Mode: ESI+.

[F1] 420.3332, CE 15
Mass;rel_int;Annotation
171.1383;10000;C10H19O2+
Which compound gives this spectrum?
[M+NH4]+ of C22H42O6; best candidate, uncertain: Triethylene glycol bis(2-ethylhexanoate), CCCCC(CC)C(=O)OCCOCCOCCOC(=O)C(CC)CCCC.
Structure candidates for C22H42O6 [M+NH4]+, most likely first: Triethylene glycol bis(2-ethylhexanoate), CCCCC(CC)C(=O)OCCOCCOCCOC(=O)C(CC)CCCC 0.59 | something else 0.41

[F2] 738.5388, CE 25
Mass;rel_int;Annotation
307.2636;10000;C20H35O2+
89.0600;1606;C4H9O2+
133.0862;1396;C6H13O3+
177.1123;468;C8H17O4+
Best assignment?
Tentatively CCCCCC=CCC=CCCCCCCCC(=O)OCCOCCOCCOCCOCCOCCOCCOCCOCCOCCO or a related isomer (C38H72O12, [M+NH4]+).
Structure candidates for C38H72O12 [M+NH4]+, most likely first: CCCCCC=CCC=CCCCCCCCC(=O)OCCOCCOCCOCCOCCOCCOCCOCCOCCOCCO 0.68 | something else 0.32

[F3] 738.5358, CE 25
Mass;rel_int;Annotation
307.2638;10000;C20H35O2+
89.0601;2252;C4H9O2+
133.0862;1205;C6H13O3+
177.1118;501;C8H17O4+
120.9603;426;
What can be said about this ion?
Tentatively CCCCCC=CCC=CCCCCCCCC(=O)OCCOCCOCCOCCOCCOCCOCCOCCOCCOCCO or a related isomer (C38H72O12, [M+NH4]+).
Structure candidates for C38H72O12 [M+NH4]+, most likely first: CCCCCC=CCC=CCCCCCCCC(=O)OCCOCCOCCOCCOCCOCCOCCOCCOCCOCCO 0.67 | something else 0.33

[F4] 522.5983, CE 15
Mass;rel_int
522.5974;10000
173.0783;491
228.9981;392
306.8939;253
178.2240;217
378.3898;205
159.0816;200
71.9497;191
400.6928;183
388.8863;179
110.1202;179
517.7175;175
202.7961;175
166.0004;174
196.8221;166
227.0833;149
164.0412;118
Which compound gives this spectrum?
Composition C36H76N+; not identified further. This scan alone may not settle the call.

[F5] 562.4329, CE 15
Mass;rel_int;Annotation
307.2637;10000;C20H35O2+
545.4054;2443;C30H57O8+ (NH3 lost)
562.4339;1351;precursor
133.0859;419;
Annotation?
Tentatively CCCCCC=CCC=CCCCCCCCC(=O)OCCOCCOCCOCCOCCOCCO or a related isomer (C30H56O8, [M+NH4]+). Likely class: Fatty Acyls.
Structure candidates for C30H56O8 [M+NH4]+, most likely first: CCCCCC=CCC=CCCCCCCCC(=O)OCCOCCOCCOCCOCCOCCO 0.63 | something else 0.37

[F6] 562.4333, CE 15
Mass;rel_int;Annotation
307.2639;10000;C20H35O2+
545.4053;1680;C30H57O8+ (NH3 lost)
562.4324;1300;precursor
Best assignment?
Tentatively CCCCCC=CCC=CCCCCCCCC(=O)OCCOCCOCCOCCOCCOCCO or a related isomer (C30H56O8, [M+NH4]+). Likely class: Fatty Acyls.
Structure candidates for C30H56O8 [M+NH4]+, most likely first: CCCCCC=CCC=CCCCCCCCC(=O)OCCOCCOCCOCCOCCOCCO 0.65 | something else 0.35

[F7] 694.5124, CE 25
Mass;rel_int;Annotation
307.2637;10000;C20H35O2+
133.0862;1298;C6H13O3+
89.0598;1074;C4H9O2+
Identity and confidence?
C36H72NO11+; most likely C36H68O11 as [M+NH4]+. No structure assigned. Likely class: Fatty Acyls.
Structure candidates for C36H68O11 [M+NH4]+, most likely first: CCCCCC=CCC=CCCCCCCCC(=O)OCCOCCOCCOCCOCCOCCOCCOCCOCCO (in silico) 0.22 | something else 0.78

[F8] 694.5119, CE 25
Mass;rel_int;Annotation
307.2637;10000;C20H35O2+
133.0862;1081;C6H13O3+
89.0597;831;C4H9O2+
178.2288;708;
Identity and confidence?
C36H72NO11+; most likely C36H68O11 as [M+NH4]+. No structure assigned. Likely class: Fatty Acyls. This scan alone may not settle the call.
Structure candidates for C36H68O11 [M+NH4]+, most likely first: CCCCCC=CCC=CCCCCCCCC(=O)OCCOCCOCCOCCOCCOCCOCCOCCOCCO (in silico) 0.18 | something else 0.82

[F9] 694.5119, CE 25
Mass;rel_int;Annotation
307.2638;10000;C20H35O2+
133.0861;937;C6H13O3+
89.0598;864;C4H9O2+
95.0856;473;C7H11+
Which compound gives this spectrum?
C36H72NO11+; most likely C36H68O11 as [M+NH4]+. No structure assigned. Likely class: Fatty Acyls.
Structure candidates for C36H68O11 [M+NH4]+, most likely first: CCCCCC=CCC=CCCCCCCCC(=O)OCCOCCOCCOCCOCCOCCOCCOCCOCCO (in silico) 0.22 | something else 0.78

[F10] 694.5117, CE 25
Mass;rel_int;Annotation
307.2637;10000;C20H35O2+
133.0863;1256;C6H13O3+
89.0600;936;C4H9O2+
Annotation?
C36H72NO11+; most likely C36H68O11 as [M+NH4]+. No structure assigned. Likely class: Fatty Acyls.
Structure candidates for C36H68O11 [M+NH4]+, most likely first: CCCCCC=CCC=CCCCCCCCC(=O)OCCOCCOCCOCCOCCOCCOCCOCCOCCO (in silico) 0.20 | something else 0.80

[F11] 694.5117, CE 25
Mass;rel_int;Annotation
307.2638;10000;C20H35O2+
89.0598;1056;C4H9O2+
133.0861;641;C6H13O3+
81.0700;476;C6H9+
95.0857;460;C7H11+
Which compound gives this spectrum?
C36H72NO11+; most likely C36H68O11 as [M+NH4]+. No structure assigned. Likely class: Fatty Acyls.
Structure candidates for C36H68O11 [M+NH4]+, most likely first: CCCCCC=CCC=CCCCCCCCC(=O)OCCOCCOCCOCCOCCOCCOCCOCCOCCO (in silico) 0.22 | something else 0.78

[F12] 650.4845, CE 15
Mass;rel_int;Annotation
307.2638;10000;C20H35O2+
650.4854;1890;precursor
633.4586;954;C34H65O10+ (NH3 lost)
133.0861;840;
178.2157;573;
177.1124;470;
Identity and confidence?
C34H68NO10+; most likely C34H64O10 as [M+NH4]+. No structure assigned.
Structure candidates for C34H64O10 [M+NH4]+, most likely first: CCCCCC=CCC=CCCCCCCCC(=O)OCCOCCOCCOCCOCCOCCOCCOCCO (in silico) 0.19 | something else 0.81

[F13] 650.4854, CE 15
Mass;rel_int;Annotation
307.2637;10000;C20H35O2+
650.4845;1464;precursor
633.4586;1262;C34H65O10+ (NH3 lost)
Which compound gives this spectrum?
C34H68NO10+; most likely C34H64O10 as [M+NH4]+. No structure assigned.
Structure candidates for C34H64O10 [M+NH4]+, most likely first: CCCCCC=CCC=CCCCCCCCC(=O)OCCOCCOCCOCCOCCOCCOCCOCCO (in silico) 0.19 | something else 0.81

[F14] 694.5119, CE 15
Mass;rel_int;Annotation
307.2637;10000;C20H35O2+
694.5074;1142;precursor
133.0860;811;C6H13O3+
177.1119;526;C8H17O4+
89.0599;403;C4H9O2+
677.4877;402;
Best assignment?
C36H72NO11+; most likely C36H68O11 as [M+NH4]+. No structure assigned. Likely class: Fatty Acyls.
Structure candidates for C36H68O11 [M+NH4]+, most likely first: CCCCCC=CCC=CCCCCCCCC(=O)OCCOCCOCCOCCOCCOCCOCCOCCOCCO (in silico) 0.20 | something else 0.80

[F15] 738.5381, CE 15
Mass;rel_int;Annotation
307.2638;10000;C20H35O2+
133.0861;1144;C6H13O3+
89.0597;566;C4H9O2+
177.1124;501;C8H17O4+
What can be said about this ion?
Tentatively CCCCCC=CCC=CCCCCCCCC(=O)OCCOCCOCCOCCOCCOCCOCCOCCOCCOCCO or a related isomer (C38H72O12, [M+NH4]+).
Structure candidates for C38H72O12 [M+NH4]+, most likely first: CCCCCC=CCC=CCCCCCCCC(=O)OCCOCCOCCOCCOCCOCCOCCOCCOCCOCCO 0.67 | something else 0.33

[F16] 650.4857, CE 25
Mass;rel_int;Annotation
307.2636;10000;C20H35O2+
89.0599;1050;
133.0862;461;
626.5565;459;
376.1096;452;
81.0700;446;C6H9+
167.9346;443;
406.2073;438;
402.9259;427;
615.9595;422;
66.9481;415;
538.6886;408;
Identity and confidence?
C34H68NO10+; most likely C34H64O10 as [M+NH4]+. No structure assigned. This scan alone may not settle the call.
Structure candidates for C34H64O10 [M+NH4]+, most likely first: CCCCCC=CCC=CCCCCCCCC(=O)OCCOCCOCCOCCOCCOCCOCCOCCO (in silico) 0.15 | something else 0.85

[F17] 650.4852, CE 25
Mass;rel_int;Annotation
307.2637;10000;C20H35O2+
133.0859;1052;
89.0598;1006;
576.8777;400;
What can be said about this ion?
C34H68NO10+; most likely C34H64O10 as [M+NH4]+. No structure assigned. Likely class: Fatty Acyls. This scan alone may not settle the call.
Structure candidates for C34H64O10 [M+NH4]+, most likely first: CCCCCC=CCC=CCCCCCCCC(=O)OCCOCCOCCOCCOCCOCCOCCOCCO (in silico) 0.15 | something else 0.85

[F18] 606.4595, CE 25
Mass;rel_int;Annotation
307.2637;10000;C20H35O2+
89.0598;519;
133.0860;478;
What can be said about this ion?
C32H64NO9+; most likely C32H60O9 as [M+NH4]+. No structure assigned. This scan alone may not settle the call.
Structure candidates for C32H60O9 [M+NH4]+, most likely first: CCCCCC=CCC=CCCCCCCCC(=O)OCCOCCOCCOCCOCCOCCOCCO (in silico) 0.15 | something else 0.85

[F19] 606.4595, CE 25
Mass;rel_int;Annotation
307.2638;10000;C20H35O2+
133.0858;616;
606.4587;518;precursor
589.4312;442;C32H61O9+ (NH3 lost)
89.0599;423;
What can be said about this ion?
C32H64NO9+; most likely C32H60O9 as [M+NH4]+. No structure assigned. Likely class: Fatty Acyls. This scan alone may not settle the call.
Structure candidates for C32H60O9 [M+NH4]+, most likely first: CCCCCC=CCC=CCCCCCCCC(=O)OCCOCCOCCOCCOCCOCCOCCO (in silico) 0.15 | something else 0.85

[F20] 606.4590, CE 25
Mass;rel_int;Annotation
307.2636;10000;C20H35O2+
89.0597;663;
133.0858;618;
What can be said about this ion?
C32H64NO9+; most likely C32H60O9 as [M+NH4]+. No structure assigned.
Structure candidates for C32H60O9 [M+NH4]+, most likely first: CCCCCC=CCC=CCCCCCCCC(=O)OCCOCCOCCOCCOCCOCCOCCO (in silico) 0.21 | something else 0.79

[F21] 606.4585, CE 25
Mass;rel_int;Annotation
307.2639;10000;C20H35O2+
89.0598;598;
133.0861;547;
606.4571;459;precursor
What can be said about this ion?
C32H64NO9+; most likely C32H60O9 as [M+NH4]+. No structure assigned. Likely class: Fatty Acyls.
Structure candidates for C32H60O9 [M+NH4]+, most likely first: CCCCCC=CCC=CCCCCCCCC(=O)OCCOCCOCCOCCOCCOCCOCCO (in silico) 0.18 | something else 0.82

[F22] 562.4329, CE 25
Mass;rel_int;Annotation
307.2638;10000;C20H35O2+
80.9480;446;
What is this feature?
Best ion formula, uncertain: C30H60NO8+. This scan alone may not settle the call.

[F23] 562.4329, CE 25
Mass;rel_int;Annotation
307.2636;10000;C20H35O2+
Which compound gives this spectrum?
Best ion formula, uncertain: C30H60NO8+. This scan alone may not settle the call.

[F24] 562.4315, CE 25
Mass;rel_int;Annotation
307.2639;10000;C20H35O2+
What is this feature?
Tentatively CCCCCC=CCC=CCCCCCCCC(=O)OCCOCCOCCOCCOCCOCCO or a related isomer (C30H56O8, [M+NH4]+).
Structure candidates for C30H56O8 [M+NH4]+, most likely first: CCCCCC=CCC=CCCCCCCCC(=O)OCCOCCOCCOCCOCCOCCO 0.61 | something else 0.39

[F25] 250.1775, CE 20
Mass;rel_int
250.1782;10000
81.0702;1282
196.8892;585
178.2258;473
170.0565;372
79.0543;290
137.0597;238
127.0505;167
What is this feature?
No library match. Formula: undetermined. Fragments with one fitting formula: 81.0702 C6H9+.

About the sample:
Source given for the study: Homo sapiens
Project: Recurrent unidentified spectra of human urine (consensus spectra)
